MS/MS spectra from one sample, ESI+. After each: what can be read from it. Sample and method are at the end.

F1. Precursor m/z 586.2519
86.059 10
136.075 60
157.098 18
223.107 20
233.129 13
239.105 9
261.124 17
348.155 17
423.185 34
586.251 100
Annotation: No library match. No confident formula. By mass alone: 86.059 C4H8NO+. RT 2.2 min.

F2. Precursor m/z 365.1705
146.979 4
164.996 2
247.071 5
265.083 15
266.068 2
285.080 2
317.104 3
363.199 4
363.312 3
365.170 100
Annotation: Best ion formula, uncertain: C14H31NaO7P+. RT 3.4 min.

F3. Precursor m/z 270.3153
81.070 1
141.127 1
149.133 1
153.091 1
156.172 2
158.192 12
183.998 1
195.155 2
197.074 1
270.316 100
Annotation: Best ion formula, uncertain: C18H40N+. RT 4.0 min.

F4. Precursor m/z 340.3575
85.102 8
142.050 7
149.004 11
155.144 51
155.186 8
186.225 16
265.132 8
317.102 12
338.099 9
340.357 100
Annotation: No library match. No confident formula. RT 4.4 min.

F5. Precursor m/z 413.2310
115.075 100 C6H11O2+
116.080 17
199.085 10
208.913 10
230.991 7
312.966 8
323.077 7
388.234 8
391.383 9
411.239 7
Annotation: Likely formula C18H37O8P ([M+H]+, ion C18H38O8P+). Another ion of the same compound would help confirm this. Estimated probability 0.89. RT 4.6 min.

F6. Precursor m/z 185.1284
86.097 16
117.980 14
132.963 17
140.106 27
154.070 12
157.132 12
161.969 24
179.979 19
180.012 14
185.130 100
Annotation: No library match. No confident formula. Mass differences fit CO to 157.132, CH3NO to 140.106. By mass alone: 86.097 C5H12N+. Commonly read as 86.097 (leucine or isoleucine immonium), though other structures fit. RT 5.9 min.

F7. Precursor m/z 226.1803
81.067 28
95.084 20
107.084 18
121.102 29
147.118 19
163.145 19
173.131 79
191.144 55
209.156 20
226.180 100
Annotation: The ion is C13H24NO2+. RT 6.7 min.

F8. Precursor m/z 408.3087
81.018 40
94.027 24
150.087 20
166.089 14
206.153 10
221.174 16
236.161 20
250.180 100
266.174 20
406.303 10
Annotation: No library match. No confident formula. RT 6.7 min.

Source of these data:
Species named by the depositors: Homo sapiens
Acquired on: maXis
Study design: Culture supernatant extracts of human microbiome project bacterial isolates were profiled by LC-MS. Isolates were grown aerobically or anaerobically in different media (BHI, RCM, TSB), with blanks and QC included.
Extract: SPE, 100% methanol elution
Medium: reinforced clostridial medium
Strain: Clostridium orbiscindens 1 3 50AFAA
Material: culture supernatant
Method: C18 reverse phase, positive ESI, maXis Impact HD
Setting: anaerobic
Data set: HMP cultures full set
MassIVE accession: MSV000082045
